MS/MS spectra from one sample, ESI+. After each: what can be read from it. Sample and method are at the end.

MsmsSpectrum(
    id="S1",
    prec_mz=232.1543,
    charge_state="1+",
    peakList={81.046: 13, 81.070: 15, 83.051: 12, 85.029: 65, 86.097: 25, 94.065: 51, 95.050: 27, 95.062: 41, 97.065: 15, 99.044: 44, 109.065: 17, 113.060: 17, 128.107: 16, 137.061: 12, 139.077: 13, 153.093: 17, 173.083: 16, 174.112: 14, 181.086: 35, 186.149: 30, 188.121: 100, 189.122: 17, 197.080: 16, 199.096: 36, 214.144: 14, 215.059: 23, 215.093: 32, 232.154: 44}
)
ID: Ion formula C11H22NO4+; adduct and structure open. Retention 44 s.

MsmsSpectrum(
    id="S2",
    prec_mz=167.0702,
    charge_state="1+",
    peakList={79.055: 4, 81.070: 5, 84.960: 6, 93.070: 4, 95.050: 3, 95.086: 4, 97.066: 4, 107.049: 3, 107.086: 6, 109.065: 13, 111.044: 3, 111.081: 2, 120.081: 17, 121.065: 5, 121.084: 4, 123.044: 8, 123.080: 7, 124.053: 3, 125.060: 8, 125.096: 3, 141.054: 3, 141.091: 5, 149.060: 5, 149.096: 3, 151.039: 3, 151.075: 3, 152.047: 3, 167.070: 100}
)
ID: Precursor loses H2O to 149.060, C2H2O to 125.060, CH2O2 to 121.065, C3H2O3 to 81.070. By mass alone: 141.054 C7H9O3+, 125.060 C7H9O2+, 123.044 C7H7O2+, 121.065 C8H9O+, 111.081 C7H11O+, 111.044 C6H7O2+, 109.065 C7H9O+, 107.086 C8H11+, 107.049 C7H7O+, 95.086 C7H11+, 95.050 C6H7O+, 93.070 C7H9+, 81.070 C6H9+, 79.055 C6H7+. Formula: undetermined. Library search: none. Retention 45 s.

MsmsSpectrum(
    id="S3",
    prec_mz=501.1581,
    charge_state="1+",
    peakList={97.030: 1, 137.060: (3, "C8H9O2+"), 138.064: 1, 140.070: 2, 206.058: (4, "C11H10O4+•"), 207.065: (2, "C11H11O4+"), 229.070: 1, 317.084: (18, "C11H18NaO9+"), 318.093: 3, 369.122: 3, 501.157: (100, "C20H30NaO13+ precursor")}
)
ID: [M+Na]+ of C20H30O13; a weak lead is COc1cc(OC)c(OC2OC(COC3OCC(O)(CO)C3O)C(O)C(O)C2O)c(OC)c1 or something close to it. Class: Organooxygen compounds. Retention 45 s.

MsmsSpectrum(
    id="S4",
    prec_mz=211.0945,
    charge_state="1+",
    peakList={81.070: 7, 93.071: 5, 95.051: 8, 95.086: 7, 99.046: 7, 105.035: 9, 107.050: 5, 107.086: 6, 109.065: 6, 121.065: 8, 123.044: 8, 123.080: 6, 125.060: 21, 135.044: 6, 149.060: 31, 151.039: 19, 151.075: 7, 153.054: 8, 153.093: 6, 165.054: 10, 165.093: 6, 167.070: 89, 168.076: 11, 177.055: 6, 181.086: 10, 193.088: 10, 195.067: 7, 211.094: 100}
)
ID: Ion formula probably C9H16NaO4+. This scan alone may not settle the call. Retention 45 s.

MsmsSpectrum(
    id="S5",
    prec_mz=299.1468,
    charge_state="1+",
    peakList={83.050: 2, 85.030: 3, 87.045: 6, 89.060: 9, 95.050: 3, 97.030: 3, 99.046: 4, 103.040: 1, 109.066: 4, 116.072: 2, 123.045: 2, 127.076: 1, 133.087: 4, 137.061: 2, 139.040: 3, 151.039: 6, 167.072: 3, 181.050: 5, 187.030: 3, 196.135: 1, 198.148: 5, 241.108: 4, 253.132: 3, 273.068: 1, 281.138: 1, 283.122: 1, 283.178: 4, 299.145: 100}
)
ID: Ion formula probably C13H24NaO6+. This scan alone may not settle the call. Retention 46 s.

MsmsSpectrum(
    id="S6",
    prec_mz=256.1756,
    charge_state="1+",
    peakList={81.071: (7, "C6H9+"), 84.046: 4, 89.060: (100, "C4H9O2+ (piece *CCOCCO)"), 90.064: 5, 95.050: (9, "C6H7O+"), 95.087: 5, 97.066: 5, 99.044: (7, "C5H7O2+"), 109.065: (8, "C7H9O+"), 111.081: (7, "C7H11O+"), 121.066: 5, 123.118: 6, 133.086: (68, "C6H13O3+ (piece *CCOCCOCCO)"), 134.091: 5, 140.068: 21, 151.098: 7, 167.072: 5, 177.112: (8, "C8H17O4+ (piece *CCOCCOCCOCCO)"), 187.008: 7, 193.100: 4, 215.058: 12, 233.070: 7, 234.993: 5, 239.093: 5, 239.127: 8, 239.148: (83, "C10H23O6+"), 240.059: 6, 240.157: 10}
)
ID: Likely pentaethylene glycol, OCCOCCOCCOCCOCCO (C10H22O6, [M+NH4]+). Class: Organooxygen compounds. Retention 46 s.
Chance of each structure for C10H22O6 [M+NH4]+: pentaethylene glycol, OCCOCCOCCOCCOCCO, p=79%; not listed, p=21%

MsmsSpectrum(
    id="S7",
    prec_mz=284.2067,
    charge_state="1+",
    peakList={89.060: (57, "C4H9O2+"), 90.064: 2, 133.086: (53, "C6H13O3+"), 134.089: 3, 151.097: (4, "C6H15O4+"), 177.112: 9, 195.122: 4, 239.149: (100, "C10H23O6+"), 240.152: 14, 284.207: (2, "C12H30NO6+ precursor")}
)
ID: [M+NH4]+ of C12H26O6; best candidate, uncertain: 3,6,9,12,15-Pentaoxaheptadecan-1-ol, CCOCCOCCOCCOCCOCCO. Class: Organooxygen compounds. Retention 46 s.
Chance of each structure for C12H26O6 [M+NH4]+: 3,6,9,12,15-Pentaoxaheptadecan-1-ol, CCOCCOCCOCCOCCOCCO, p=55%; not listed, p=45%

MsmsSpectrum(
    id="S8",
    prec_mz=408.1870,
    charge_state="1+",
    peakList={85.030: 3, 89.061: 2, 167.070: (100, "C9H11O3+"), 168.073: 11, 181.085: 4, 193.089: 6, 211.096: (18, "C11H15O4+"), 212.103: 2, 229.107: (9, "C11H17O5+"), 239.148: (6, "C10H23O6+"), 284.207: 4, 303.087: 4}
)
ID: [M+NH4]+ of C17H26O10; a weak lead is COc1cc(CC(O)CO)cc(OC)c1OC1OC(CO)C(O)C(O)C1O or something close to it. Retention 47 s.
Chance of each structure for C17H26O10 [M+NH4]+: COc1cc(CC(O)CO)cc(OC)c1OC1OC(CO)C(O)C(O)C1O, p=53%; Todatriol glucoside, COc1cc(CC(O)COC2OC(CO)C(O)C(O)C2O)cc(O)c1OC, p=10%; COc1cc(CC(O)COC2OC(CO)C(O)C(O)C2O)cc(OC)c1O, p=6%; not listed, p=31%

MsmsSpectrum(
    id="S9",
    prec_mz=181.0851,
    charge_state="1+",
    peakList={81.070: (8, "C6H9+"), 85.029: (10, "C4H5O2+"), 93.070: (18, "C7H9+"), 95.050: (42, "C6H7O+"), 95.086: (10, "C7H11+"), 97.065: (12, "C6H9O+"), 99.044: (44, "C5H7O2+"), 107.086: (11, "C8H11+"), 109.065: (14, "C7H9O+"), 111.044: (9, "C6H7O2+"), 111.081: (10, "C7H11O+"), 113.964: 100, 121.065: (20, "C8H9O+"), 123.044: (33, "C7H7O2+"), 123.081: 16, 125.060: (10, "C7H9O2+"), 131.974: 50, 135.080: 41, 136.075: 32, 137.060: (14, "C8H9O2+"), 137.096: (8, "C9H13O+"), 139.075: (19, "C8H11O2+"), 141.958: 21, 159.969: 29, 163.075: (34, "C10H11O2+"), 164.069: 24, 165.091: 14, 181.085: (54, "C10H13O3+ precursor")}
)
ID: Ion formula C10H13O3+; adduct and structure open. This scan alone may not settle the call. Retention 48 s.

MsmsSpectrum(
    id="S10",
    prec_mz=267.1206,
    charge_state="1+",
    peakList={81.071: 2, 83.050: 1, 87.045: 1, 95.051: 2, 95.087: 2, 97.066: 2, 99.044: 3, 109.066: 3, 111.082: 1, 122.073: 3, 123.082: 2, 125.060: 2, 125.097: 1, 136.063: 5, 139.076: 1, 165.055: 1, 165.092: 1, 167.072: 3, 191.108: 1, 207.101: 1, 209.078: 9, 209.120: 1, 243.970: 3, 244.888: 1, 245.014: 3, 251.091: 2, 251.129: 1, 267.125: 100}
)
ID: By mass alone: 125.060 C7H9O2+, 99.044 C5H7O2+. Formula: undetermined. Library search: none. Retention 49 s.

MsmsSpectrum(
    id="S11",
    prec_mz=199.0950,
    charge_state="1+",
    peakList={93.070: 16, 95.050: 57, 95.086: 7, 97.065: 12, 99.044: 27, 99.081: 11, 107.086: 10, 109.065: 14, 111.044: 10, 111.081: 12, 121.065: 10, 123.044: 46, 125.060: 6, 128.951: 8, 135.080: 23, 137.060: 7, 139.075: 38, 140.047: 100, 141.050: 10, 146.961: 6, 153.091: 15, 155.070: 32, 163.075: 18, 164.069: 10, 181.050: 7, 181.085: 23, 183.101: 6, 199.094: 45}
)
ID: Precursor loses H2O to 181.085, 2 H2O to 163.075, CH2O2 to 153.091. By mass alone: 155.070 C8H11O3+, 125.060 C7H9O2+, 123.044 C7H7O2+, 121.065 C8H9O+, 111.081 C7H11O+, 111.044 C6H7O2+, 109.065 C7H9O+, 107.086 C8H11+, 99.081 C6H11O+, 99.044 C5H7O2+, 97.065 C6H9O+, 95.086 C7H11+, 95.050 C6H7O+, 93.070 C7H9+. Formula: undetermined. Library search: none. Retention 50 s.

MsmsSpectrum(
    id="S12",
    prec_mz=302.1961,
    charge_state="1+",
    peakList={81.070: (6, "C6H9+"), 84.081: 3, 102.092: (100, "C5H12NO+"), 103.095: 5, 119.049: 2, 123.044: (25, "C7H7O2+"), 123.117: (29, "C9H15+"), 124.120: 3, 128.107: 4, 135.044: 2, 137.060: (5, "C8H9O2+"), 139.039: (13, "C7H7O3+"), 147.044: (11, "C9H7O2+"), 151.039: (66, "C8H7O3+"), 152.042: 5, 153.055: 3, 163.039: (5, "C9H7O3+"), 165.055: (9, "C9H9O3+"), 173.059: 4, 181.049: 9, 193.049: 7, 207.066: 3, 217.087: 2, 285.074: 4, 302.196: (71, "C15H28NO5+ precursor")}
)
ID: Likely CC1(C)CC(OC(=O)CCC(=O)O)CC(C)(C)N1CCO (C15H27NO5, [M+H]+). Retention 50 s.
Chance of each structure for C15H27NO5 [M+H]+: CC1(C)CC(OC(=O)CCC(=O)O)CC(C)(C)N1CCO, p=70%; not listed, p=30%

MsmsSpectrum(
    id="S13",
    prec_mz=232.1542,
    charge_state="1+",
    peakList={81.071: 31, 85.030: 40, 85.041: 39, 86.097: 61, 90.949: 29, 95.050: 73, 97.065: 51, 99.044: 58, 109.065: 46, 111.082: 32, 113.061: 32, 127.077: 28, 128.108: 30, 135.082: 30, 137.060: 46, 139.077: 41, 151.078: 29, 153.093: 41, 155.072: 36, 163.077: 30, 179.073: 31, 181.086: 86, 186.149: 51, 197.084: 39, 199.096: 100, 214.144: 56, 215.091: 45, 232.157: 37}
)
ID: Ion formula probably C11H22NO4+. Much of the strong signal is not assigned to this ion. Retention 50 s.

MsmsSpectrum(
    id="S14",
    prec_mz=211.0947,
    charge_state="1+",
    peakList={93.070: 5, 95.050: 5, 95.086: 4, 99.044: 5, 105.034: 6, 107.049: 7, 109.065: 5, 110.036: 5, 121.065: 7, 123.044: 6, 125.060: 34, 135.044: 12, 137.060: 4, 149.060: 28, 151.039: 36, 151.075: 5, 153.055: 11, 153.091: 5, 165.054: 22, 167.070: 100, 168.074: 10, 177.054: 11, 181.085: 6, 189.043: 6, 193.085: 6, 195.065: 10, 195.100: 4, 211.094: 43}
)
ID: Ion formula probably C9H16NaO4+. This scan alone may not settle the call. Retention 51 s.

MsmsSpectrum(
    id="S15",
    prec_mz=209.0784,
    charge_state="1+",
    peakList={87.045: (4, "C4H7O2+"), 93.070: (6, "C7H9+"), 95.050: (7, "C6H7O+"), 95.086: (6, "C7H11+"), 97.065: (6, "C6H9O+"), 99.044: (9, "C5H7O2+"), 105.034: (8, "C7H5O+"), 105.070: (6, "C8H9+"), 107.086: (6, "C8H11+"), 109.065: (10, "C7H9O+"), 110.060: 5, 111.080: (5, "C7H11O+"), 121.065: (7, "C8H9O+"), 121.101: 4, 122.097: 6, 123.044: (6, "C7H7O2+"), 123.081: 7, 135.080: 5, 149.060: (24, "C9H9O2+"), 149.096: 6, 151.075: (11, "C9H11O2+"), 167.070: (100, "C9H11O3+"), 177.054: 5, 181.086: 9, 187.030: 9, 193.085: 6, 205.041: 6, 209.078: (72, "C9H14NaO4+ precursor")}
)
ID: Ion formula probably C9H14NaO4+. This scan alone may not settle the call. Retention 51 s.

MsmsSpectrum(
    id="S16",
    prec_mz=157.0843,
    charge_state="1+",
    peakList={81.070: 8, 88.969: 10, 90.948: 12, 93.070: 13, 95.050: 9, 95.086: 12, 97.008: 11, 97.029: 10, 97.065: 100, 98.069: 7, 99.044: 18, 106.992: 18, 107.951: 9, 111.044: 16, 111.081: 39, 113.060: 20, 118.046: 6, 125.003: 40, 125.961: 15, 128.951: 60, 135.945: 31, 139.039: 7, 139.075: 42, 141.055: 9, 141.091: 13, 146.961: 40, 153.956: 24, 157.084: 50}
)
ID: By mass alone: 141.091 C8H13O2+, 141.055 C7H9O3+, 113.060 C6H9O2+, 111.081 C7H11O+, 111.044 C6H7O2+, 99.044 C5H7O2+, 97.065 C6H9O+, 97.029 C5H5O2+, 95.086 C7H11+, 93.070 C7H9+. Formula: undetermined. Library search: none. Retention 51 s.

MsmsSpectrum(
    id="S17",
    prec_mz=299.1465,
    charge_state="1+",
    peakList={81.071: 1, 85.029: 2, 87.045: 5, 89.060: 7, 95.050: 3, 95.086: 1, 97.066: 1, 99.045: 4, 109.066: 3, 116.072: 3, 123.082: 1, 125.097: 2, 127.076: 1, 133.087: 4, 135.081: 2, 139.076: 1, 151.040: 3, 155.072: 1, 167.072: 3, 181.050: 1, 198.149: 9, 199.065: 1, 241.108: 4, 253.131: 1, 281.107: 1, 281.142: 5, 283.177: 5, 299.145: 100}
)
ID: Ion formula probably C13H24NaO6+. This scan alone may not settle the call. Retention 52 s.

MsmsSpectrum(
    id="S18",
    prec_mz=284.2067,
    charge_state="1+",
    peakList={89.060: (59, "C4H9O2+"), 90.063: 4, 133.086: (54, "C6H13O3+"), 134.089: 4, 151.096: (5, "C6H15O4+"), 177.112: 9, 195.123: 4, 239.149: (100, "C10H23O6+"), 240.152: 14, 284.208: (3, "C12H30NO6+ precursor")}
)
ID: [M+NH4]+ of C12H26O6; best candidate, uncertain: 3,6,9,12,15-Pentaoxaheptadecan-1-ol, CCOCCOCCOCCOCCOCCO. Class: Organooxygen compounds. Retention 52 s.
Chance of each structure for C12H26O6 [M+NH4]+: 3,6,9,12,15-Pentaoxaheptadecan-1-ol, CCOCCOCCOCCOCCOCCO, p=55%; not listed, p=45%

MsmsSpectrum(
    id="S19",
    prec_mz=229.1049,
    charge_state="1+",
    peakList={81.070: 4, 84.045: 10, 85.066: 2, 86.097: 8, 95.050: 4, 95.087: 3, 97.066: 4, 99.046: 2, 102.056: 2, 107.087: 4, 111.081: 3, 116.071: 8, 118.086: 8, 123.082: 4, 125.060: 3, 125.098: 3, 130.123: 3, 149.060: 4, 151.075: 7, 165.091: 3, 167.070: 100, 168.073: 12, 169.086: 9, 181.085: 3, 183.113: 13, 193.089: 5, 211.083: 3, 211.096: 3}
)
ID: Ion formula probably C9H18NaO5+. Another ion of the same compound would help confirm this. Retention 54 s.

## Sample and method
Listed for the study as a whole: Homo sapiens, environmental samples
Acquired on: Orbitrap (Q-Exactive)
Preparation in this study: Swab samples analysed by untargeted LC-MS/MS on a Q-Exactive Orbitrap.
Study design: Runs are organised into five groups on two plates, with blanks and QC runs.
Material: swab
MassIVE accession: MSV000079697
